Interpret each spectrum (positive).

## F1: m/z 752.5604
pic 79.0543 / 118 [C6H7+]
pic 81.0699 / 114 [C6H9+]
pic 83.0858 / 57 [C6H11+]
pic 86.0963 / 253 [C5H12N+]
pic 87.1014 / 23
pic 91.0543 / 108 [C7H7+]
pic 93.0704 / 125 [C7H9+]
pic 95.0491 / 21
pic 95.0852 / 107 [C7H11+]
pic 97.0660 / 22
pic 98.9830 / 33
pic 104.1077 / 34
pic 105.0694 / 34
pic 107.0857 / 29
pic 109.1027 / 28
pic 117.0720 / 23
pic 119.0867 / 26
pic 121.1016 / 31
pic 124.9999 / 260
pic 131.0868 / 20
pic 135.1176 / 37
pic 145.1023 / 22
pic 159.1225 / 25
pic 184.0744 / 999
pic 185.0775 / 98
pic 186.0777 / 25
pic 361.2746 / 43
pic 362.2762 / 22
pic 363.2912 / 56
pic 364.2957 / 23
Assignment: Ion formula probably C41H80NNaO7P+. Another ion of the same compound would help confirm this. Elutes at 229 s.

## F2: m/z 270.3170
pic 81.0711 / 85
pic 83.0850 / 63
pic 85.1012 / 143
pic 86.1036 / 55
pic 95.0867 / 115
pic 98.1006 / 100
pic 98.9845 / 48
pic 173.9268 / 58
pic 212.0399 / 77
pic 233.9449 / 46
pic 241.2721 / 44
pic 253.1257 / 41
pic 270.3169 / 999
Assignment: Ion formula probably C18H40N+. Elutes at 240 s.

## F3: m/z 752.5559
pic 79.0541 / 111 [C6H7+]
pic 81.0700 / 112 [C6H9+]
pic 83.0857 / 48 [C6H11+]
pic 86.0966 / 254 [C5H12N+]
pic 87.0996 / 36
pic 91.0535 / 46 [C7H7+]
pic 93.0704 / 105 [C7H9+]
pic 95.0861 / 89 [C7H11+]
pic 104.1092 / 24
pic 105.0465 / 21
pic 105.0714 / 33
pic 107.0842 / 44
pic 109.1024 / 42 [C8H13+]
pic 117.0698 / 20
pic 119.0863 / 32
pic 121.1013 / 27
pic 125.0007 / 261
pic 133.1017 / 22
pic 184.0746 / 999
pic 185.0768 / 109
pic 186.0770 / 56
pic 361.2753 / 63 [C23H37O3+]
pic 363.2908 / 74 [C23H39O3+]
pic 389.3082 / 32
pic 752.5612 / 25 [precursor]
Assignment: Ion formula probably C43H79NO7P+. This scan alone may not settle the call. Elutes at 242 s.

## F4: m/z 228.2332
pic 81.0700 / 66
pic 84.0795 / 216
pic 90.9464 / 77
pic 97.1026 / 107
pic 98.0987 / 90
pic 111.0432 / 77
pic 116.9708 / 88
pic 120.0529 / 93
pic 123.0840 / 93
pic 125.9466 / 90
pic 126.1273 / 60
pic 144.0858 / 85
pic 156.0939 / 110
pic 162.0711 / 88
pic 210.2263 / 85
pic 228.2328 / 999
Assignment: Ion formula probably C14H30NO+. Elutes at 229 s.

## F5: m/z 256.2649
pic 84.0812 / 575 [C5H10N+ (loss of C11H24O)]
pic 95.0847 / 95 [C7H11+ (loss of C9H23NO)]
pic 97.1014 / 66 [C7H13+ (loss of C9H21NO)]
pic 102.0883 / 37
pic 105.0436 / 84
pic 109.0669 / 132
pic 121.0994 / 66
pic 127.0718 / 79
pic 173.0908 / 103
pic 238.2568 / 79
pic 256.2646 / 999 [precursor]
Assignment: Ion formula probably C16H34NO+. Elutes at 254 s.

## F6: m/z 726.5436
pic 79.0548 / 136 [C6H7+]
pic 81.0698 / 146 [C6H9+]
pic 83.0858 / 78 [C6H11+]
pic 86.0965 / 337 [C5H12N+]
pic 87.1005 / 32
pic 91.0546 / 71 [C7H7+]
pic 93.0703 / 147 [C7H9+]
pic 95.0500 / 24
pic 95.0863 / 231 [C7H11+]
pic 97.0659 / 29
pic 98.9838 / 60 [H4O4P+]
pic 104.1064 / 39
pic 105.0703 / 61 [C8H9+]
pic 107.0865 / 38
pic 109.1011 / 89 [C8H13+]
pic 119.0868 / 51 [C9H11+]
pic 121.1001 / 32
pic 123.1210 / 25
pic 124.9999 / 243
pic 131.0862 / 30
pic 149.1353 / 23
pic 184.0741 / 999
pic 185.0785 / 63
pic 186.0793 / 25
pic 266.2850 / 75 [C18H36N+]
pic 279.2735 / 35
pic 280.2732 / 39
pic 337.2750 / 81 [C21H37O3+]
pic 339.2904 / 114 [C21H39O3+]
pic 361.2767 / 42 [C23H37O3+]
pic 363.2908 / 116 [C23H39O3+]
pic 364.2628 / 83
pic 390.2755 / 25
pic 465.3617 / 35
pic 585.5334 / 38
pic 726.5451 / 39 [precursor]
Assignment: Ion formula probably C41H77NO7P+. Elutes at 229 s.

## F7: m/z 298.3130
pic 80.0005 / 81
pic 83.0847 / 87 [C6H11+]
pic 84.0821 / 99 [C5H10N+]
pic 85.0960 / 78
pic 86.0597 / 117 [C4H8NO+]
pic 98.0972 / 99 [C6H12N+]
pic 102.0908 / 199 [C5H12NO+ (loss of C14H28)]
pic 111.1168 / 111 [C8H15+ (loss of C11H25NO)]
pic 225.2358 / 87
pic 229.0130 / 102
pic 251.0440 / 99
pic 256.2655 / 391 [C16H34NO+ (loss of C3H6)]
pic 257.2721 / 90
pic 259.2858 / 48
pic 278.2885 / 84
pic 296.2905 / 78
pic 298.3132 / 999 [precursor]
Assignment: Ion formula probably C19H40NO+. Elutes at 258 s.
Possible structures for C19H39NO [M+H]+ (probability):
  Hexadecanoic acid propylamide, CCCCCCCCCCCCCCCC(=O)NCCC (0.22)
  not listed (0.78)

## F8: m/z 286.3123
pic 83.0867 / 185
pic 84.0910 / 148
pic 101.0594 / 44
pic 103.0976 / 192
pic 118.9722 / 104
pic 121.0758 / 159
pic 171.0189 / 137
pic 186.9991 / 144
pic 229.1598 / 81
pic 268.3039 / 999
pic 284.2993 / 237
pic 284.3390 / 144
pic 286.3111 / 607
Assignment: Ion formula probably C18H40NO+. Elutes at 226 s.

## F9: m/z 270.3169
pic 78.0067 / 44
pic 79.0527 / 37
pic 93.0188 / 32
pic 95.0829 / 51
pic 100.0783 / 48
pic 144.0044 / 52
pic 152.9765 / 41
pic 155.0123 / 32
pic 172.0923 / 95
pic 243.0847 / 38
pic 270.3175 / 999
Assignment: Ion formula C18H40N+; adduct and structure open. This scan alone may not settle the call. Elutes at 239 s.

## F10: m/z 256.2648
pic 83.0863 / 96 [C6H11+ (loss of C10H23NO)]
pic 84.0799 / 230 [C5H10N+ (loss of C11H24O)]
pic 116.1093 / 36
pic 156.1082 / 46
pic 196.2037 / 33
pic 217.8850 / 22
pic 237.1993 / 44
pic 256.2654 / 999 [precursor]
Assignment: Ion formula probably C16H34NO+. Elutes at 255 s.
Possible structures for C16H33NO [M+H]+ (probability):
  12-pyrrolidin-1-yldodecan-1-ol, OCCCCCCCCCCCCN1CCCC1 (0.11)
  not listed (0.89)

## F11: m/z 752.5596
pic 79.0548 / 63 [C6H7+]
pic 81.0339 / 27
pic 81.0706 / 65 [C6H9+]
pic 83.0852 / 32
pic 86.0967 / 273 [C5H12N+]
pic 87.1012 / 34
pic 91.0536 / 63
pic 93.0700 / 65 [C7H9+]
pic 95.0857 / 59 [C7H11+]
pic 97.0657 / 26
pic 97.1026 / 31
pic 98.9853 / 21
pic 105.0701 / 30
pic 107.0874 / 37
pic 109.1025 / 56 [C8H13+]
pic 119.0865 / 33
pic 121.1025 / 39
pic 125.0005 / 227
pic 143.0100 / 34
pic 145.1007 / 28
pic 184.0751 / 999
pic 185.0773 / 49
pic 186.0804 / 28
pic 292.3039 / 21
pic 361.2780 / 34
pic 363.2906 / 96
pic 364.2949 / 22
pic 387.2956 / 23
pic 752.5567 / 23 [precursor]
Assignment: Ion formula probably C41H80NNaO7P+. Another ion of the same compound would help confirm this. Elutes at 227 s.

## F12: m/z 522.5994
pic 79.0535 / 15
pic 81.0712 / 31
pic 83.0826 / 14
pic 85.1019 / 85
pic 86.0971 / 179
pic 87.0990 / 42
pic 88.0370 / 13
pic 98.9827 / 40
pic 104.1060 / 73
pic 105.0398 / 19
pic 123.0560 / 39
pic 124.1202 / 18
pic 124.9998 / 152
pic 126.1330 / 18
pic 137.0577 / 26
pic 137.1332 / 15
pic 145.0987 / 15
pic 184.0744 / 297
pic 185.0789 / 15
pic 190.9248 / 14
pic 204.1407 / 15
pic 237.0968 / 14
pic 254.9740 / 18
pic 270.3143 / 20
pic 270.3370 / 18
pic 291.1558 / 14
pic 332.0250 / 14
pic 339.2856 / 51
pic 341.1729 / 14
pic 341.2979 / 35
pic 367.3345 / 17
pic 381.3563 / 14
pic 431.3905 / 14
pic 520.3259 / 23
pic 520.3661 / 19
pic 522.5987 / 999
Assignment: Small ions: 104.1060 C5H14NO+, 86.0971 C5H12N+, 85.1019 C6H13+, 81.0712 C6H9+. Commonly read as 104.1060 (choline), though other structures fit. No confident formula. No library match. Elutes at 238 s.

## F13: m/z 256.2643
pic 78.9883 / 14
pic 83.0856 / 78 [C6H11+ (loss of C10H23NO)]
pic 84.0812 / 112 [C5H10N+ (loss of C11H24O)]
pic 85.0860 / 15
pic 96.0833 / 24
pic 97.1027 / 17 [C7H13+ (loss of C9H21NO)]
pic 102.0940 / 21
pic 105.0434 / 19
pic 109.0923 / 19
pic 110.0985 / 30
pic 124.1160 / 23
pic 168.1764 / 30 [C11H22N+ (loss of C5H12O)]
pic 210.2210 / 42 [C14H28N+ (loss of C2H6O)]
pic 238.2543 / 33 [C16H32N+ (loss of H2O)]
pic 239.2646 / 24
pic 256.2646 / 999 [precursor]
Assignment: Ion C16H34NO+, likely [M+H]+ of C16H33NO; structure open. Elutes at 259 s.

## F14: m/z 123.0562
pic 78.0343 / 86 [C5H4N+ (loss of CH3NO)]
pic 78.1047 / 99
pic 79.9384 / 54
pic 80.0500 / 999 [C5H6N+ (loss of HNCO)]
pic 96.0459 / 423 [C5H6NO+ (loss of HCN)]
pic 123.0560 / 822 [precursor]
Assignment: [M+H]+ of C6H6N2O, probably Nicotinamide, NC(=O)c1cccnc1. This scan alone may not settle the call. Elutes at 269 s.
Possible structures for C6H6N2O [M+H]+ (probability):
  Nicotinamide, NC(=O)c1cccnc1 (0.82)
  not listed (0.18)

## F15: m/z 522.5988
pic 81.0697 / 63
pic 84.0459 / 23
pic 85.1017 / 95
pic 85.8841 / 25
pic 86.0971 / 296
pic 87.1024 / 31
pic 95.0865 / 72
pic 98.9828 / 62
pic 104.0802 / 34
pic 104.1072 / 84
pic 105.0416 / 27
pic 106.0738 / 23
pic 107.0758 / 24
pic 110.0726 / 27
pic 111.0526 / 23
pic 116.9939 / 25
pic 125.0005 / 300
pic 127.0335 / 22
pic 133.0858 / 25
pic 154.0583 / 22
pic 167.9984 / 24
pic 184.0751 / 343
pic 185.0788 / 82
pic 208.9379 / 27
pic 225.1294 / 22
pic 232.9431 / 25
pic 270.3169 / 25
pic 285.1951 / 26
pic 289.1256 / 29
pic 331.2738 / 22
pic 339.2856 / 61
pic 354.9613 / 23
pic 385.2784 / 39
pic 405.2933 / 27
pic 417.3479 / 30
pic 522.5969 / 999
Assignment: Small ions: 104.1072 C5H14NO+, 95.0865 C7H11+, 86.0971 C5H12N+, 85.1017 C6H13+, 84.0459 C4H6NO+. Commonly read as 104.1072 (choline), though other structures fit. No confident formula. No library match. Elutes at 240 s.

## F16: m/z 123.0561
pic 78.0338 / 157 [C5H4N+ (loss of CH3NO)]
pic 80.0509 / 469 [C5H6N+ (loss of HNCO)]
pic 96.0430 / 117
pic 97.0457 / 75
pic 105.0449 / 62 [C6H5N2+ (loss of H2O)]
pic 123.0548 / 999 [precursor]
Assignment: [M+H]+ of C6H6N2O, probably Nicotinamide, NC(=O)c1cccnc1. Elutes at 268 s.
Possible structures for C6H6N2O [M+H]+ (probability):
  Nicotinamide, NC(=O)c1cccnc1 (0.90)
  not listed (0.10)

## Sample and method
Organisms in the study include: Mus musculus, Trypanosoma cruzi
Instrument: maXis
Preparation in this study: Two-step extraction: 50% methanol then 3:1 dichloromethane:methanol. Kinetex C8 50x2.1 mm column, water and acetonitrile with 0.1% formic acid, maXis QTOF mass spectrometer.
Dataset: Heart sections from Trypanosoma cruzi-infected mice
